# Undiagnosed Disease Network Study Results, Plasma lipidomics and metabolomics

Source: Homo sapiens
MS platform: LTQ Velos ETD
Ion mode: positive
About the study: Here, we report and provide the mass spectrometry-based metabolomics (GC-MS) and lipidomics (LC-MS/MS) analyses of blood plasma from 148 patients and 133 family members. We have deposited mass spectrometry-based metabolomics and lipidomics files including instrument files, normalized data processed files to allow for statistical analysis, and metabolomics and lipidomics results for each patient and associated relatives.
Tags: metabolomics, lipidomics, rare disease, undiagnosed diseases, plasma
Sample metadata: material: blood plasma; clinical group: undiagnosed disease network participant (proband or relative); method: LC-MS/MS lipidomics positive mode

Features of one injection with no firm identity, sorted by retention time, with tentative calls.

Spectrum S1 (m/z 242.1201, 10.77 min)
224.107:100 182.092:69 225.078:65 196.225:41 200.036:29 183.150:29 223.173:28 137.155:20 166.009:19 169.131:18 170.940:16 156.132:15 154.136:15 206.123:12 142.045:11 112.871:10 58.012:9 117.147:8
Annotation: Ion formula probably C12H20NO2S+. This scan alone may not settle the call. Some main peaks are unassigned, so the spectrum may be mixed.

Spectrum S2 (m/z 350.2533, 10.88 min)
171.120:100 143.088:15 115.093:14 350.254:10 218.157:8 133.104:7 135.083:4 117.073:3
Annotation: Ranked ion formulas (unconfirmed): C18H40NOS2+ 0.20.

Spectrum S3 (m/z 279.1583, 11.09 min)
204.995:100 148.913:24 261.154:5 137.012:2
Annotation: Composition C16H23O4+; not identified further. This scan alone may not settle the call. Some main peaks are unassigned, so the spectrum may be mixed.

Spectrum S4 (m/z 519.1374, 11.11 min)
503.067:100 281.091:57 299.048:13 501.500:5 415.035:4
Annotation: Likely siloxane background ion. This scan alone may not settle the call. (p = 0.93)

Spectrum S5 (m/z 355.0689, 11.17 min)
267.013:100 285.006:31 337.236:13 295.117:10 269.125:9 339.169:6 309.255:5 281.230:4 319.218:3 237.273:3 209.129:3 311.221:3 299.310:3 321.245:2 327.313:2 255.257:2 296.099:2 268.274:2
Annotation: Likely siloxane background ion. This scan alone may not settle the call. (p = 0.93)

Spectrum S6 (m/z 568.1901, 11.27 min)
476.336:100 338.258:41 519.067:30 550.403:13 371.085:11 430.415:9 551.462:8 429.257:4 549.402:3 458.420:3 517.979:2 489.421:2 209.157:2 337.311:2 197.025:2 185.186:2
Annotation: Likely siloxane background ion. This scan alone may not settle the call. (p = 0.93)

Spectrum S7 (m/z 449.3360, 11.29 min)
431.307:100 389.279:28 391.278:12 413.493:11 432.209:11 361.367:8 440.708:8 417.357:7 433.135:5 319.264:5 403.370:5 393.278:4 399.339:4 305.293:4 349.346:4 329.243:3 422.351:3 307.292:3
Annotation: Ion formula probably C26H45N2O4+. This scan alone may not settle the call. Some main peaks are unassigned, so the spectrum may be mixed.

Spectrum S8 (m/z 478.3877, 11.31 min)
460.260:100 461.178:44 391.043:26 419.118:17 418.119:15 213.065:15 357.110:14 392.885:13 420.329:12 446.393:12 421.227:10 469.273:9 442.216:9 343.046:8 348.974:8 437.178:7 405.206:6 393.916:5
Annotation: Ion formula probably C29H52NO4+. This scan alone may not settle the call. Some main peaks are unassigned, so the spectrum may be mixed.

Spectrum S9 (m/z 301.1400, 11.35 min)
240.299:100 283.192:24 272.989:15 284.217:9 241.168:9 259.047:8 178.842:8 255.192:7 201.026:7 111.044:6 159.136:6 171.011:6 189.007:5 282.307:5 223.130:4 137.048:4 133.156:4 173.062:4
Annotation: Composition C16H22NaO4+; not identified further. This ion alone may not settle the call.

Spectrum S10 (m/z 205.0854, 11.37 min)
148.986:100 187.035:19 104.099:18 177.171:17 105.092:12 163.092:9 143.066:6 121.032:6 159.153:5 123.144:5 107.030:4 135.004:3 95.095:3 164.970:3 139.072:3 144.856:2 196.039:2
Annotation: Ion formula probably C12H13O3+. This scan alone may not settle the call. Some main peaks are unassigned, so the spectrum may be mixed.

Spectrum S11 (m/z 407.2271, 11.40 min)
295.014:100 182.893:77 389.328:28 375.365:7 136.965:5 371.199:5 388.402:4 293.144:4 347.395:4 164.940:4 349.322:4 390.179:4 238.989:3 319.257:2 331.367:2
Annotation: Ion formula probably C20H39O4S2+. This scan alone may not settle the call. Some main peaks are unassigned, so the spectrum may be mixed.

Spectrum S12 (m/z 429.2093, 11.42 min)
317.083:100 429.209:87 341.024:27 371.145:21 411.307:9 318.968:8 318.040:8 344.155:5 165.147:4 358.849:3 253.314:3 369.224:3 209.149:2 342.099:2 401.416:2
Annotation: Ion formula probably C20H38NaO4S2+. This ion alone may not settle the call.

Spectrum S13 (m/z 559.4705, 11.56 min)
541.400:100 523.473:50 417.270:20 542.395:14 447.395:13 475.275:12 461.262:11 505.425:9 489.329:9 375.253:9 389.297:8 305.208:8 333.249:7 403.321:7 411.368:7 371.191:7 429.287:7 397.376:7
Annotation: Ion formula probably C36H63O4+. This scan alone may not settle the call. Some main peaks are unassigned, so the spectrum may be mixed.

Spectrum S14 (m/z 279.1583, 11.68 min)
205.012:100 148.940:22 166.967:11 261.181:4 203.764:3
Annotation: Composition C16H23O4+; not identified further. This scan alone may not settle the call. Some main peaks are unassigned, so the spectrum may be mixed.

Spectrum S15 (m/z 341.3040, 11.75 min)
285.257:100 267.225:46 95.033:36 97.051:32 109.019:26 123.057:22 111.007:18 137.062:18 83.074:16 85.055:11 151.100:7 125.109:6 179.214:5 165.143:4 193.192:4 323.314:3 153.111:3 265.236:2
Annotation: Ion formula probably C21H41O3+. Some main peaks are unassigned, so the spectrum may be mixed.
